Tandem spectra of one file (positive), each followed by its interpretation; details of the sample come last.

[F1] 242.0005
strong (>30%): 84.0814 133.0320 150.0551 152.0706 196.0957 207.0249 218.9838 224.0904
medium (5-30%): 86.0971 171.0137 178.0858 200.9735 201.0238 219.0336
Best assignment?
Unknown. Observed at 0.3 min.

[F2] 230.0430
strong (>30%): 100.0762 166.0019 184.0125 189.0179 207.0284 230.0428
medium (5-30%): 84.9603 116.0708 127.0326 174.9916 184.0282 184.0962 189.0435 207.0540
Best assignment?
Fragments with one fitting formula: 116.0708 C5H10NO2+. Observed at 0.3 min.

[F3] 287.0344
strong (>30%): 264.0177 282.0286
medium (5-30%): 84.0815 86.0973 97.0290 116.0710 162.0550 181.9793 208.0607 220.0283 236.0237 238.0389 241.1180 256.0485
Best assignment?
Fragments with one fitting formula: 97.0290 C5H5O2+, 84.0815 C5H10N+. Possible markers: 84.0815 (lysine or pipecolate immonium). Observed at 0.4 min.

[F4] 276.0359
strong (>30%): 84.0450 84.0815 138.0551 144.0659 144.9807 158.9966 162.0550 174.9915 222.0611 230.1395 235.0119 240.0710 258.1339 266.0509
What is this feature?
Fragments with one fitting formula: 84.0450 C4H6NO+. Possible markers: 84.0450 (glutamate or glutamine fragment). Observed at 0.4 min.

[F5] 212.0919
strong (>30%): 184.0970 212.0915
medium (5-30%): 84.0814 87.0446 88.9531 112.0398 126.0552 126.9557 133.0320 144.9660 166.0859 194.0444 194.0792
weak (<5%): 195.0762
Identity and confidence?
Ion formula probably C10H14NO4+. Estimated probability 0.54. Observed at 0.4 min.
Peaks: 212.0915 = precursor; 184.0970 = C9H14NO3+ (CO lost); 166.0859 = C9H12NO2+ (CH2O2 lost); 126.0552 = C6H8NO2+ (C4H6O2 lost); 112.0398 = C5H6NO2+ (C5H8O2 lost); 87.0446 = C4H7O2+ (C6H7NO2 lost); 84.0814 = C5H10N+ (C5H4O4 lost)

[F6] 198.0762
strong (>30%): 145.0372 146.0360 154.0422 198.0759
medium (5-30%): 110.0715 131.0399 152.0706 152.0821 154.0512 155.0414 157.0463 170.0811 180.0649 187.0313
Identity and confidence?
Likely formula C9H11NO4 ([M+H]+, ion C9H12NO4+). A better scan would help confirm this. Estimated probability 0.83. Observed at 0.4 min.
Ranked candidates for C9H11NO4 [M+H]+: 3-hydroxy-2-(4-hydroxyanilino)propanoic acid, O=C(O)C(CO)Nc1ccc(O)cc1: 20%; O=C(O)c1ccc(O)c(NCCO)c1 (in silico): 10%; none of these: 70%
Peaks: 198.0759 = precursor; 170.0811 = C8H12NO3+ (CO lost); 154.0512 = C7H8NO3+ (C2H4O lost); 152.0706 = C8H10NO2+ (CH2O2 lost); 146.0360 = C9H6O2+•

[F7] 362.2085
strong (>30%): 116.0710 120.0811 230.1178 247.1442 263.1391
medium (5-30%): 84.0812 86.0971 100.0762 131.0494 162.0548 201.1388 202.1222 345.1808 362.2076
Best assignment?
Tentatively Val-Phe-Pro, CC(C)C(N)C(=O)NC(Cc1ccccc1)C(=O)N1CCCC1C(=O)O or a related isomer (C19H27N3O4, [M+H]+). Likely class: Carboxylic acids and derivatives. Estimated probability 0.52. Observed at 0.4 min.
Peaks: 362.2076 = precursor; 345.1808 = C19H25N2O4+ (NH3 lost); 263.1391 = C14H19N2O3+ (C5H9NO lost); 247.1442 = C14H19N2O2+ (C5H9NO2 lost); 230.1178 = C14H16NO2+ (C5H12N2O2 lost); 202.1222 = C13H16NO+ (C6H12N2O3 lost); 201.1388 = C13H17N2+ (C6H11NO4 lost); 162.0548 = C9H8NO2+; 131.0494 = C9H7O+; 120.0811 = C8H10N+; 116.0710 = C5H10NO2+; 100.0762 = C5H10NO+; 86.0971 = C5H12N+; 84.0812 = C5H10N+

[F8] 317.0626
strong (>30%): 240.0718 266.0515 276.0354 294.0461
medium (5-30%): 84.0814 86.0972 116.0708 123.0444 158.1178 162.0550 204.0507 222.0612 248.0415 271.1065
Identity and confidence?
Fragments with one fitting formula: 123.0444 C7H7O2+, 116.0708 C5H10NO2+, 86.0972 C5H12N+, 84.0814 C5H10N+. Possible markers: 84.0814 (lysine or pipecolate immonium). Observed at 0.4 min.

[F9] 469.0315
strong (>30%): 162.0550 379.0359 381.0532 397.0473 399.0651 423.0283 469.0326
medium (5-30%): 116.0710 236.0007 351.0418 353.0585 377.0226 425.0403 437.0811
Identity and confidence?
Losses from the precursor: CH2O2 to 423.0283. Fragments with one fitting formula: 116.0710 C5H10NO2+. Observed at 0.4 min.

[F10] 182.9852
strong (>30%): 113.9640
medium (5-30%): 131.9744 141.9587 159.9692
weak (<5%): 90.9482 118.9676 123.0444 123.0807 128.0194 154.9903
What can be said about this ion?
Likely inorganic or metal-containing ion. Estimated probability 0.80. Observed at 0.5 min.

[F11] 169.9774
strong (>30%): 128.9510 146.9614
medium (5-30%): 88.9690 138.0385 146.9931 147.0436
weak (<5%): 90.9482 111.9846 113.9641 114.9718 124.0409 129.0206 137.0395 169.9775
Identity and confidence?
Likely inorganic or metal-containing ion. Estimated probability 0.80. Observed at 0.5 min.

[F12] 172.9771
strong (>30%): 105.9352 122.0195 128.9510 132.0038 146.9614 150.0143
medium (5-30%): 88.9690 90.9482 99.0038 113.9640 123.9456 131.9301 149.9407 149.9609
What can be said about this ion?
Likely inorganic or metal-containing ion. Estimated probability 0.80. Observed at 0.6 min.

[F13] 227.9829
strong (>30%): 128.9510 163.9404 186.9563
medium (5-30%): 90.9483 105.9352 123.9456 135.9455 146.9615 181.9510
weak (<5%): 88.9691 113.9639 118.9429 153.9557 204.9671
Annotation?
Likely inorganic or metal-containing ion. Estimated probability 0.80. Observed at 0.7 min.

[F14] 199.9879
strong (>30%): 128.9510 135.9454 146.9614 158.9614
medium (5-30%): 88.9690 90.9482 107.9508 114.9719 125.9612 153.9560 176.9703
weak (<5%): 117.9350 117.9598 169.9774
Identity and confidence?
Likely inorganic or metal-containing ion. Estimated probability 0.80. Observed at 0.9 min.

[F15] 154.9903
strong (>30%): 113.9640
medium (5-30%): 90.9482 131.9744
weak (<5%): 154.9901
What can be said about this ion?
Likely inorganic or metal-containing ion. Estimated probability 0.80. Observed at 0.9 min.

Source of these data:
Species: Mus musculus
Instrument: Q Exactive
Study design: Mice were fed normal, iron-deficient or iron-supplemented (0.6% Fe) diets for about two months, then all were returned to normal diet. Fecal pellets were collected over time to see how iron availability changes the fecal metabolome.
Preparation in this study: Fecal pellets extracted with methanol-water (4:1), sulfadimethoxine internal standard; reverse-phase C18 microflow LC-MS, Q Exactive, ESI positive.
Sample metadata: method: C18 reverse phase, ESI positive, Q Exactive, microflow; time: day 0; health: healthy; treatment: iron-supplemented diet (0.6% Fe); extract: methanol-water (4:1); material: feces
Data set: 09182020 Mouse diet study microflow
Keywords: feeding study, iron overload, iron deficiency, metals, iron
